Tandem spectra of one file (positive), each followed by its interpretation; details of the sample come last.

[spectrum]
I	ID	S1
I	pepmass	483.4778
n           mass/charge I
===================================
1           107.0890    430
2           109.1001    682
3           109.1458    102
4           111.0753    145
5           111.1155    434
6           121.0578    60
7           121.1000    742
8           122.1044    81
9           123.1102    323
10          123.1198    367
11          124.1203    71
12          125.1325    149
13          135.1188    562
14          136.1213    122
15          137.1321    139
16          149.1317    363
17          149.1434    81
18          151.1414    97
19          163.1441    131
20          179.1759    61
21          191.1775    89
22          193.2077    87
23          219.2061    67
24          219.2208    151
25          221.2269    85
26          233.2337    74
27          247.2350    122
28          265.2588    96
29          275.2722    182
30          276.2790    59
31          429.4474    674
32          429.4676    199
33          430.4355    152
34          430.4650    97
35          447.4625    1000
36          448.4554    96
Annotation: Best ion formula, uncertain: C31H63O3+. RT 3.6 min. Collision energy 20.

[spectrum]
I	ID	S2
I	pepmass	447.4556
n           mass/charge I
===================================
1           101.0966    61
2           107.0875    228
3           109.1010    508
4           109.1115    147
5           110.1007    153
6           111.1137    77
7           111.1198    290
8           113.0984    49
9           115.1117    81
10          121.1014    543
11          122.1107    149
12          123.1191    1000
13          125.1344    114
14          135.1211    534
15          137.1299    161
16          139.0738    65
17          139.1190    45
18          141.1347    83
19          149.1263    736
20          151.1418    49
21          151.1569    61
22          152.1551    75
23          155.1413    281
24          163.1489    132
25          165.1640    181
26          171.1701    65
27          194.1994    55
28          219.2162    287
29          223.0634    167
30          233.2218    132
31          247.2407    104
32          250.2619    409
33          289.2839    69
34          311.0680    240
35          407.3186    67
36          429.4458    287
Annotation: Best ion formula, uncertain: C31H59O+. This ion alone may not settle the call. Much of the strong signal is not assigned to this ion. RT 3.6 min. Collision energy 20.

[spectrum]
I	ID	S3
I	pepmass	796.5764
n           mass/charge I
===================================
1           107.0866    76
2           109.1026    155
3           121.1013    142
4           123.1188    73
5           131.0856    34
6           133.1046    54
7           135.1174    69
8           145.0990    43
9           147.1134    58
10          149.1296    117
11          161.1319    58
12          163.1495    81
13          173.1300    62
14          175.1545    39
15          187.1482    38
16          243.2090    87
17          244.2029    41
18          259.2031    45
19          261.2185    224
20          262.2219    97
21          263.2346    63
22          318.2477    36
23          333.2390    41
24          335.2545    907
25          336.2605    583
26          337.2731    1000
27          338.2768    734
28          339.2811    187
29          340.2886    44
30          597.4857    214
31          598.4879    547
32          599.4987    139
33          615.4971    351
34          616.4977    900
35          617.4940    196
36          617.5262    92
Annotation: Fragments with one fitting formula: 161.1319 C12H17+, 135.1174 C10H15+, 107.0866 C8H11+. RT 4.0 min. Collision energy 20.

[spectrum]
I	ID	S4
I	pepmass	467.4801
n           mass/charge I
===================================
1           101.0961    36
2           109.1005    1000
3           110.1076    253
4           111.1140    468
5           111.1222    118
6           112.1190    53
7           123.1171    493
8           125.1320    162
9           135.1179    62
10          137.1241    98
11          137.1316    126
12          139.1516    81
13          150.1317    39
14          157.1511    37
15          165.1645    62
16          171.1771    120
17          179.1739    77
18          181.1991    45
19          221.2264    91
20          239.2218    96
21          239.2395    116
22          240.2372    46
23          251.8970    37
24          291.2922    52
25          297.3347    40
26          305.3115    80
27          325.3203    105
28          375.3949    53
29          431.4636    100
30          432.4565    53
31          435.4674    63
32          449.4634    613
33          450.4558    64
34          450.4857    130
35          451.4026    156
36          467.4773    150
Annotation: Fragments with one fitting formula: 165.1645 C12H21+, 135.1179 C10H15+, 125.1320 C9H17+, 123.1171 C9H15+, 109.1005 C8H13+. RT 4.9 min. Collision energy 20.

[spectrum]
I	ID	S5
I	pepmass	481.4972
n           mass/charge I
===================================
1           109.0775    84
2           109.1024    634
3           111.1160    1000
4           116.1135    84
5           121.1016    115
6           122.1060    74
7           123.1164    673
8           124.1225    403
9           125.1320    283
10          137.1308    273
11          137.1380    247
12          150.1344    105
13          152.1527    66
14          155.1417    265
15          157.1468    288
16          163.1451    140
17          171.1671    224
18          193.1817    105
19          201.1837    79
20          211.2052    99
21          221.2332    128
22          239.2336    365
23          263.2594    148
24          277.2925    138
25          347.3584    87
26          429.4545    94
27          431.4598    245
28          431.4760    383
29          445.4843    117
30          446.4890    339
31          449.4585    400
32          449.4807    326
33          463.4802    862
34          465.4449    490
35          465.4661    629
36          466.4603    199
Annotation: Fragments with one fitting formula: 125.1320 C9H17+, 123.1164 C9H15+, 111.1160 C8H15+. RT 4.9 min. Collision energy 20.

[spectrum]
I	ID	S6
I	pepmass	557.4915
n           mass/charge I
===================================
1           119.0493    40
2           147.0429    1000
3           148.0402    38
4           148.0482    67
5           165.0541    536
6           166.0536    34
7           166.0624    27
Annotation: The ion is C37H65O3+. This ion alone may not settle the call. RT 6.4 min. Collision energy 20.

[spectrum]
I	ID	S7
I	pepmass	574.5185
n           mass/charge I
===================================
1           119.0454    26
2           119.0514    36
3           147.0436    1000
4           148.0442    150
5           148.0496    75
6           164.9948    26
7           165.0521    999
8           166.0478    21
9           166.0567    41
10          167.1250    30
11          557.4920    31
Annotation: The ion is C37H68NO3+. This ion alone may not settle the call. Much of the strong signal is not assigned to this ion. RT 6.5 min. Collision energy 20.

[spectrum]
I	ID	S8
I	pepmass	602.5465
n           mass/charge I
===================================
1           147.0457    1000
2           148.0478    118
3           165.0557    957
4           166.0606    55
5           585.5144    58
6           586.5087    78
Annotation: The ion is C39H72NO3+. Much of the strong signal is not assigned to this ion. RT 7.0 min. Collision energy 20.

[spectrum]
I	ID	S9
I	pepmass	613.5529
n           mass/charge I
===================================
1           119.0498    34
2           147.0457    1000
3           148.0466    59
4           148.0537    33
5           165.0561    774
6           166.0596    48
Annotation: Best ion formula, uncertain: C41H73O3+. This ion alone may not settle the call. Much of the strong signal is not assigned to this ion. RT 7.4 min. Collision energy 20.

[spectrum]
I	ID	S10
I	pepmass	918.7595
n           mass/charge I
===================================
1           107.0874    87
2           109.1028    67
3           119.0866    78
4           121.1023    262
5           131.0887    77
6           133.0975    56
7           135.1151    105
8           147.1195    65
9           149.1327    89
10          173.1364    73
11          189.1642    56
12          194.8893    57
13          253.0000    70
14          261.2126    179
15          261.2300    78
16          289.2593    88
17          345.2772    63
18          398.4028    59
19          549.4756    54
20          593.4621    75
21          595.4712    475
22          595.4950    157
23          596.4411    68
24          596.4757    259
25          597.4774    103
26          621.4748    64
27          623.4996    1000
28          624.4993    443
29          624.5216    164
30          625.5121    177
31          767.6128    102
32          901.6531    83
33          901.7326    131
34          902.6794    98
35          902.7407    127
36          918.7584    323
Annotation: The ion is C59H100NO6+. Class: Glycerolipids. A better scan would help confirm this. RT 7.5 min. Collision energy 20.
Annotated peaks: m/z 149.1327 C11H17+ | m/z 189.1642 C14H21+ | m/z 345.2772 C23H37O2+ | m/z 595.4712 C39H63O4+ | m/z 595.4950 C36H67O6+ | m/z 623.4996 C41H67O4+ | m/z 624.4993 C40H66NO4+ | m/z 624.5216 C37H70NO6+ | m/z 901.7326 C59H97O6+ | m/z 902.7407 C59H98O6+• | m/z 918.7584 C59H100NO6+ precursor

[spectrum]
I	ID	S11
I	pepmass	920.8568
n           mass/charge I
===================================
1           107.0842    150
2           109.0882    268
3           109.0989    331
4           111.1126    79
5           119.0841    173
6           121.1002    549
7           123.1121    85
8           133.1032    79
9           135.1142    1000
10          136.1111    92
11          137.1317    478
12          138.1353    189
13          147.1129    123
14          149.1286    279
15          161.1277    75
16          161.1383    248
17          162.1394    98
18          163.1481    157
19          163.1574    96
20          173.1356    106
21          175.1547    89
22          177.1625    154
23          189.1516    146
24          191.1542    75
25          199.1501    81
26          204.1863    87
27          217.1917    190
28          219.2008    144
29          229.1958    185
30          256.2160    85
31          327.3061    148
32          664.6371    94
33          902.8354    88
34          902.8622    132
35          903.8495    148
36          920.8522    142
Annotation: Best ion formula, uncertain: C58H114NO6+. A better scan would help confirm this. Much of the strong signal is not assigned to this ion. RT 8.7 min. Collision energy 20.

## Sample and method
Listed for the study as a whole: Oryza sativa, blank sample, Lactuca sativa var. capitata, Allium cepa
MS platform: Waters Xevo G2 Q-Tof
Run details: tissue: leaf, stem; organism: Lindera praecox
Study: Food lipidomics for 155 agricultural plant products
